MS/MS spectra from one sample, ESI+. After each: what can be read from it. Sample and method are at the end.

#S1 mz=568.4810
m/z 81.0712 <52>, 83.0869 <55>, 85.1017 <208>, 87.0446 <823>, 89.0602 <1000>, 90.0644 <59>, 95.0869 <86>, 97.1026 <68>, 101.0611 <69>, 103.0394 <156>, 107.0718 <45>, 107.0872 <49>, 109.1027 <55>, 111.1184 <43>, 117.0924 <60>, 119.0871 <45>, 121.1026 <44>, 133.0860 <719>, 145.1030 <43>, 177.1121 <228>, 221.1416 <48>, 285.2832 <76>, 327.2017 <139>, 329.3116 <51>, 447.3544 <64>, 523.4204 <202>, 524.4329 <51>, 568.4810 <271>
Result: Tentatively CCCCCCCCCCCCCCCCOCCOCCOCCOCCOCCOCCOCCO or a related isomer (C30H62O8, [M+NH4]+). Likely class: Organooxygen compounds. This scan alone may not settle the call. Eluted at 348 s.
Peak assignments: 85.1017 C6H13+; 87.0446 C4H7O2+; 103.0394 C4H7O3+; 327.2017 C14H31O8+; 523.4204 C28H59O8+ (loss of C2H7N); 568.4810 C30H66NO8+ precursor
Chance of each structure for C30H62O8 [M+NH4]+: CCCCCCCCCCCCCCCCOCCOCCOCCOCCOCCOCCOCCO, p=56%; not listed, p=44%

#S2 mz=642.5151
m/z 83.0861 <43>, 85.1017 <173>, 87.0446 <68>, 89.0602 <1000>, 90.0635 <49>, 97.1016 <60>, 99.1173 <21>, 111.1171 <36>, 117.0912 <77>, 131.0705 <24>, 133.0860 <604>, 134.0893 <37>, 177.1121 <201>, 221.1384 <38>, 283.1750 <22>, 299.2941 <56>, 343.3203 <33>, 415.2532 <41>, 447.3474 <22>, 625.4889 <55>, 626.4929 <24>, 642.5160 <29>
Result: Tentatively CCCCCCCCCCCCCCCOCCOCCOCCOCCOCCOCCOCCOCCOCCO or a related isomer (C33H68O10, [M+NH4]+). Likely class: Organooxygen compounds. Eluted at 351 s.
Peak assignments: 83.0861 C6H11+; 85.1017 C6H13+; 87.0446 C4H7O2+; 89.0602 C4H9O2+; 97.1016 C7H13+; 117.0912 C6H13O2+; 133.0860 C6H13O3+; 177.1121 C8H17O4+; 299.2941 C19H39O2+; 415.2532 C18H39O10+; 625.4889 C33H69O10+ (loss of NH3); 642.5160 C33H72NO10+ precursor
Chance of each structure for C33H68O10 [M+NH4]+: CCCCCCCCCCCCCCCOCCOCCOCCOCCOCCOCCOCCOCCOCCO, p=52%; not listed, p=48%

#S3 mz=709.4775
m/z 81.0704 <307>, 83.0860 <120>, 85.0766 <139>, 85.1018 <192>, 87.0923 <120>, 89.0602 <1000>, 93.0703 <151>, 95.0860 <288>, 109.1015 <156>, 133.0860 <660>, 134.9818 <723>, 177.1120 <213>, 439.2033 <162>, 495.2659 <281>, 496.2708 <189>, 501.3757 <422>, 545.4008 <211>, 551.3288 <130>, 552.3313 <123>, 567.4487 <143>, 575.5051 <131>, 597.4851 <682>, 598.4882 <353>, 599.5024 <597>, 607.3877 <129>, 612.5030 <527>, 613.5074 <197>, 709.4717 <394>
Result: Best ion formula, uncertain: C38H71NaO8P+. This scan alone may not settle the call. Eluted at 351 s.
Peak assignments: 81.0704 C6H9+; 83.0860 C6H11+; 85.1018 C6H13+; 93.0703 C7H9+; 95.0860 C7H11+; 109.1015 C8H13+; 134.9818 CH5NaO4P+; 599.5024 C37H68NaO4+; 709.4717 C38H71NaO8P+ precursor
Chance of each structure for C38H71O8P [M+Na]+: CCCCCC=CCC=CCCCCCCCC(=O)OC(COC(=O)CCCCCCCCCCCCCCC)COP(=O)(O)OC, p=7%; CCCC=CCC=CCCCCCCCC(=O)OC(COC(=O)CCCCCCCCCCCCCCCCC)COP(=O)(O)OC, p=4%; CCCCCCC=CCC=CCCCCCCCC(=O)OC(COC(=O)CCCCCCCCCCCCCC)COP(=O)(O)OC, p=3%; not listed, p=86%

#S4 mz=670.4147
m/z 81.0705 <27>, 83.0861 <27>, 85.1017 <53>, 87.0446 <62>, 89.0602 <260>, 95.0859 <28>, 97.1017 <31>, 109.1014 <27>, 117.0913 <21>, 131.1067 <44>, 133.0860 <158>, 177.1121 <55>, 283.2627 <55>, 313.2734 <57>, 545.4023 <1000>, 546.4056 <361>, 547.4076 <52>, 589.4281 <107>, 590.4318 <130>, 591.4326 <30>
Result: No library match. No formula scored well. Fragments with one fitting formula: 89.0602 C4H9O2+, 87.0446 C4H7O2+, 85.1017 C6H13+. Eluted at 351 s.

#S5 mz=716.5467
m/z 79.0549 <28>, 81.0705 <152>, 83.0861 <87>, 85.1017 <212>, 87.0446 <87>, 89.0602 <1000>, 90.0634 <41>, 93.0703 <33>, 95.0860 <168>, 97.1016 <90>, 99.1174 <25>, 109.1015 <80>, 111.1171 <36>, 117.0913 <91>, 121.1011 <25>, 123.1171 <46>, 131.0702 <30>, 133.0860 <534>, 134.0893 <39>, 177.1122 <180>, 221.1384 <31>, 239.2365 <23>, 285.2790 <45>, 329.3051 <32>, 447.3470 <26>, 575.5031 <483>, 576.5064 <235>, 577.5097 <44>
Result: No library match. No formula scored well. Fragments with one fitting formula: 117.0913 C6H13O2+, 109.1015 C8H13+, 97.1016 C7H13+, 95.0860 C7H11+, 89.0602 C4H9O2+, 87.0446 C4H7O2+, 85.1017 C6H13+, 83.0861 C6H11+, 81.0705 C6H9+. Eluted at 345 s.

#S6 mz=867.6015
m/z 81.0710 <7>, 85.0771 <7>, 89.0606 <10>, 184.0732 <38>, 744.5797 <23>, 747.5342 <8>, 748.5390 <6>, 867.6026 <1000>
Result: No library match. No formula scored well. Fragments with one fitting formula: 89.0606 C4H9O2+, 85.0771 C4H9N2+. Eluted at 350 s.

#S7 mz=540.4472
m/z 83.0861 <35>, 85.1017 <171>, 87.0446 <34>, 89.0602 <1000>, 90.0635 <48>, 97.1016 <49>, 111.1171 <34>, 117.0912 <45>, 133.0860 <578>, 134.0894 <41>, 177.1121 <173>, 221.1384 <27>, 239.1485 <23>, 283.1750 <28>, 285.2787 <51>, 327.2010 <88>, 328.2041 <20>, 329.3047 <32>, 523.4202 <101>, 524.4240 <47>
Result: Tentatively CCCCCCCCCCCCCCOCCOCCOCCOCCOCCOCCOCCO or a related isomer (C28H58O8, [M+NH4]+). Likely class: Organooxygen compounds. Eluted at 346 s.
Peak assignments: 85.1017 C6H13+; 97.1016 C7H13+; 117.0912 C6H13O2+; 285.2787 C18H37O2+; 327.2010 C14H31O8+; 523.4202 C28H59O8+ (loss of NH3)
Chance of each structure for C28H58O8 [M+NH4]+: CCCCCCCCCCCCCCOCCOCCOCCOCCOCCOCCOCCO, p=53%; not listed, p=47%

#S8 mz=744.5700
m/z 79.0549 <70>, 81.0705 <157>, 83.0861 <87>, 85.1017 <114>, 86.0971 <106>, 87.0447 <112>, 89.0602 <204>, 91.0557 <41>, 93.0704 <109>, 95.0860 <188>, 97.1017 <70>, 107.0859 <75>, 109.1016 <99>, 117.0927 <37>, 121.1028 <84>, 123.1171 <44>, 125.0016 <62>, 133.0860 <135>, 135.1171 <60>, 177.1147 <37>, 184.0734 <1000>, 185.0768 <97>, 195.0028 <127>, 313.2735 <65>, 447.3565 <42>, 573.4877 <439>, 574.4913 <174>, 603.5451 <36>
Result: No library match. No formula scored well. Fragments with one fitting formula: 135.1171 C10H15+, 109.1016 C8H13+, 107.0859 C8H11+, 97.1017 C7H13+, 95.0860 C7H11+, 93.0704 C7H9+, 89.0602 C4H9O2+, 87.0447 C4H7O2+, 86.0971 C5H12N+, 85.1017 C6H13+, 83.0861 C6H11+, 81.0705 C6H9+, 79.0549 C6H7+. Eluted at 346 s.

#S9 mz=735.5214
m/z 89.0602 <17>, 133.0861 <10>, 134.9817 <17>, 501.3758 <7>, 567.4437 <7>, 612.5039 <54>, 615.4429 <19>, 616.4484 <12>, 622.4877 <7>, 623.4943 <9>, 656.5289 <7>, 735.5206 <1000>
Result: Best ion formula, uncertain: C37H76NaO12+. This ion alone may not settle the call. Eluted at 350 s.

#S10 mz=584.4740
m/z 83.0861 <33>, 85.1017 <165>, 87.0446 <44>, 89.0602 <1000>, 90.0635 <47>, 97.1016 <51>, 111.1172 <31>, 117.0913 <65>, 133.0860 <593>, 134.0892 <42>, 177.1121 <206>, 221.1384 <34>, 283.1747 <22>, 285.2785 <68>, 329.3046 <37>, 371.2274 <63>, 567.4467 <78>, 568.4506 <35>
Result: Tentatively CCCCCCCCCCCCCCOCCOCCOCCOCCOCCOCCOCCOCCO or a related isomer (C30H62O9, [M+NH4]+). Likely class: Organooxygen compounds. Eluted at 346 s.
Peak assignments: 85.1017 C6H13+; 87.0446 C4H7O2+; 89.0602 C4H9O2+; 97.1016 C7H13+; 117.0913 C6H13O2+; 133.0860 C6H13O3+; 177.1121 C8H17O4+; 285.2785 C18H37O2+; 371.2274 C16H35O9+; 567.4467 C30H63O9+ (loss of NH3)
Chance of each structure for C30H62O9 [M+NH4]+: CCCCCCCCCCCCCCOCCOCCOCCOCCOCCOCCOCCOCCO, p=65%; not listed, p=35%

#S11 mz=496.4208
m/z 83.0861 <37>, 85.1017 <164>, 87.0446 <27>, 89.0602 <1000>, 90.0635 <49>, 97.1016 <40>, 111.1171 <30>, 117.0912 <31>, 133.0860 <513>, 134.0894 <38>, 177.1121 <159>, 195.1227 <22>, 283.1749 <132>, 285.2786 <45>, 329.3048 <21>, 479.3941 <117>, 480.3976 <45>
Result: Tentatively 3,6,9,12,15,18-Hexaoxadotriacontan-1-ol, CCCCCCCCCCCCCCOCCOCCOCCOCCOCCOCCO or a related isomer (C26H54O7, [M+NH4]+). Likely class: Organooxygen compounds. Eluted at 347 s.
Peak assignments: 85.1017 C6H13+; 97.1016 C7H13+; 283.1749 C12H27O7+; 479.3941 C26H55O7+ (loss of NH3)
Chance of each structure for C26H54O7 [M+NH4]+: 3,6,9,12,15,18-Hexaoxadotriacontan-1-ol, CCCCCCCCCCCCCCOCCOCCOCCOCCOCCOCCO, p=59%; not listed, p=41%

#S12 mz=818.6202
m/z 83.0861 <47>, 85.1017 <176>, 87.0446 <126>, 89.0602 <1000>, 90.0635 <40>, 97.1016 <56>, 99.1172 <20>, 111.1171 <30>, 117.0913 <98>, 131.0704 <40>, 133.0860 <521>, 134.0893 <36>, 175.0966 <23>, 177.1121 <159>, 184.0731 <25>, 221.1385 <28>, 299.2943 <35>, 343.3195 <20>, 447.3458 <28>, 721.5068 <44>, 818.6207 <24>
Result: Tentatively CCCCCCCCCCCCCCCOCCOCCOCCOCCOCCOCCOCCOCCOCCOCCOCCOCCOCCO or a related isomer (C41H84O14, [M+NH4]+). Eluted at 350 s.
Peak assignments: 83.0861 C6H11+; 85.1017 C6H13+; 87.0446 C4H7O2+; 89.0602 C4H9O2+; 97.1016 C7H13+; 117.0913 C6H13O2+; 131.0704 C6H11O3+; 133.0860 C6H13O3+; 177.1121 C8H17O4+; 818.6207 C41H88NO14+ precursor
Chance of each structure for C41H84O14 [M+NH4]+: CCCCCCCCCCCCCCCOCCOCCOCCOCCOCCOCCOCCOCCOCCOCCOCCOCCOCCO, p=50%; not listed, p=50%

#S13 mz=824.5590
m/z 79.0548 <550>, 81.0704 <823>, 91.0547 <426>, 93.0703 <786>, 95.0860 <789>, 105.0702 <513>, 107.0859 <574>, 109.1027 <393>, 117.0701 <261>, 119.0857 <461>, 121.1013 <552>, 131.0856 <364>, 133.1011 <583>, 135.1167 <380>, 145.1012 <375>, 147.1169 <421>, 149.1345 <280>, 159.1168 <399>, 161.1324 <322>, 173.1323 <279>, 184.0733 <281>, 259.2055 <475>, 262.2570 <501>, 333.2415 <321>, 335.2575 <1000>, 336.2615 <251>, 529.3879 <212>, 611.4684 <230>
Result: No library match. No formula scored well. Fragments with one fitting formula: 173.1323 C13H17+, 161.1324 C12H17+, 159.1168 C12H15+, 147.1169 C11H15+, 145.1012 C11H13+, 135.1167 C10H15+, 133.1011 C10H13+, 131.0856 C10H11+, 121.1013 C9H13+, 119.0857 C9H11+, 117.0701 C9H9+, 107.0859 C8H11+, 105.0702 C8H9+, 95.0860 C7H11+, 93.0703 C7H9+, 91.0547 C7H7+, 81.0704 C6H9+, 79.0548 C6H7+. Eluted at 349 s.

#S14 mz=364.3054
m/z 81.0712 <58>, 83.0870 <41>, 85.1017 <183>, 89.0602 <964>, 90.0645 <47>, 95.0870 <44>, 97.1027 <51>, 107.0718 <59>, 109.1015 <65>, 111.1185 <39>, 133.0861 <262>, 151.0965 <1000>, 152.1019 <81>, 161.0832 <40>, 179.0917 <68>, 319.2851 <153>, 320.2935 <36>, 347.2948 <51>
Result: Tentatively 2-[2-(2-dodecoxyethoxy)ethoxy]ethyl formate, CCCCCCCCCCCCOCCOCCOCCOC=O or a related isomer (C19H38O5, [M+NH4]+). Eluted at 345 s.
Peak assignments: 85.1017 C6H13+; 109.1015 C8H13+; 151.0965 C6H15O4+; 179.0917 C7H15O5+; 319.2851 C18H39O4+ (loss of CH3NO)
Chance of each structure for C19H38O5 [M+NH4]+: 2-[2-(2-dodecoxyethoxy)ethoxy]ethyl formate, CCCCCCCCCCCCOCCOCCOCCOC=O, p=61%; not listed, p=39%

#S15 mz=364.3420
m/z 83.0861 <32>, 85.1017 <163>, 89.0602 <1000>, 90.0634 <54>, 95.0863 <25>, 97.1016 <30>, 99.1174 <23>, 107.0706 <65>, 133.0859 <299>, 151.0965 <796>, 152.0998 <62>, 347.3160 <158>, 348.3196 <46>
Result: Tentatively 2-[2-(2-tetradecoxyethoxy)ethoxy]ethanol, CCCCCCCCCCCCCCOCCOCCOCCO or a related isomer (C20H42O4, [M+NH4]+). Likely class: Organooxygen compounds. Eluted at 349 s.
Peak assignments: 85.1017 C6H13+; 107.0706 C4H11O3+; 151.0965 C6H15O4+; 347.3160 C20H43O4+ (loss of NH3)
Chance of each structure for C20H42O4 [M+NH4]+: 2-[2-(2-tetradecoxyethoxy)ethoxy]ethanol, CCCCCCCCCCCCCCOCCOCCOCCO, p=61%; not listed, p=39%

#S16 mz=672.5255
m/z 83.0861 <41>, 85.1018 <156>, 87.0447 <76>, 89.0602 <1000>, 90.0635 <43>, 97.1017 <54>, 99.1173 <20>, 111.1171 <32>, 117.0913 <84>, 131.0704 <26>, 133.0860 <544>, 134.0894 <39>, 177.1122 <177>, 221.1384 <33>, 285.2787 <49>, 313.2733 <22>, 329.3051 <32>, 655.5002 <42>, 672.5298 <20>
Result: Likely formula C34H70O11 ([M+NH4]+, ion C34H74NO11+). Likely class: Organooxygen compounds. Eluted at 345 s.
Peak assignments: 83.0861 C6H11+; 85.1018 C6H13+; 87.0447 C4H7O2+; 89.0602 C4H9O2+; 97.1017 C7H13+; 117.0913 C6H13O2+; 133.0860 C6H13O3+; 177.1122 C8H17O4+; 285.2787 C18H37O2+; 655.5002 C34H71O11+ (loss of NH3); 672.5298 C34H74NO11+ precursor
Chance of each structure for C34H70O11 [M+NH4]+: CCCCCCCCCCCCCCOCCOCCOCCOCCOCCOCCOCCOCCOCCOCCO, p=28%; CCCCCCCCCCCCC(C)OCCOCCOCCOCCOCCOCCOCCOCCOCCOCCO (in silico), p=5%; not listed, p=67%

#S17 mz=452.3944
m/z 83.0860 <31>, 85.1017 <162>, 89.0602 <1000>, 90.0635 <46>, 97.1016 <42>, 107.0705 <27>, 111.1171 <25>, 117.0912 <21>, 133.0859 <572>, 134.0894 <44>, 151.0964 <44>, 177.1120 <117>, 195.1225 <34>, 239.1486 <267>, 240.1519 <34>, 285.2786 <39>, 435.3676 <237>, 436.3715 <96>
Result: Tentatively CCCCCCCCCCCCCCOCCOCCOCCOCCOCCO or a related isomer (C24H50O6, [M+NH4]+). Likely class: Organooxygen compounds. Eluted at 348 s.
Peak assignments: 85.1017 C6H13+; 97.1016 C7H13+; 151.0964 C6H15O4+; 239.1486 C10H23O6+; 435.3676 C24H51O6+ (loss of NH3)
Chance of each structure for C24H50O6 [M+NH4]+: CCCCCCCCCCCCCCOCCOCCOCCOCCOCCO, p=55%; not listed, p=45%

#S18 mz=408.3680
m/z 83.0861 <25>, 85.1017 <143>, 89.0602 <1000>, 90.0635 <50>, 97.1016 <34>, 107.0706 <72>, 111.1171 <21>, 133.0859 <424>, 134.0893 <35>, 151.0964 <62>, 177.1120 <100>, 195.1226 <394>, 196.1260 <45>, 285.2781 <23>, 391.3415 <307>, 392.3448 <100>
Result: Tentatively 2-[2-[2-(2-tetradecoxyethoxy)ethoxy]ethoxy]ethanol, CCCCCCCCCCCCCCOCCOCCOCCOCCO or a related isomer (C22H46O5, [M+NH4]+). Likely class: Organooxygen compounds. Eluted at 348 s.
Peak assignments: 85.1017 C6H13+; 107.0706 C4H11O3+; 151.0964 C6H15O4+; 195.1226 C8H19O5+; 391.3415 C22H47O5+ (loss of NH3)
Chance of each structure for C22H46O5 [M+NH4]+: 2-[2-[2-(2-tetradecoxyethoxy)ethoxy]ethoxy]ethanol, CCCCCCCCCCCCCCOCCOCCOCCOCCO, p=69%; not listed, p=31%

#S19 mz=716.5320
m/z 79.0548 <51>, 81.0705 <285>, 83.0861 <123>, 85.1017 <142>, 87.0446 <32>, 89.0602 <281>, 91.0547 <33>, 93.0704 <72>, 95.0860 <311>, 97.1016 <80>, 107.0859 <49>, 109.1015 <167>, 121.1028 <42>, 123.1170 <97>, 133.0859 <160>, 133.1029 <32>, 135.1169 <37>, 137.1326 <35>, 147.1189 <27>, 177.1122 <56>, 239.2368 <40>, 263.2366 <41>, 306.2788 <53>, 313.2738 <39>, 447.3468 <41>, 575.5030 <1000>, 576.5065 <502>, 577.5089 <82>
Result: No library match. No formula scored well. Fragments with one fitting formula: 123.1170 C9H15+, 109.1015 C8H13+, 97.1016 C7H13+, 95.0860 C7H11+, 93.0704 C7H9+, 89.0602 C4H9O2+, 85.1017 C6H13+, 83.0861 C6H11+, 81.0705 C6H9+, 79.0548 C6H7+. Eluted at 347 s.

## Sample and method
Organism or sample type: Zea mays
Mass spectrometer: Q-Exactive
This injection: method: Q-Exactive LC-MS/MS; health: infected
Data set: 3D-Maize I
Tags: Maize, Metabolomics, LC-MS/MS
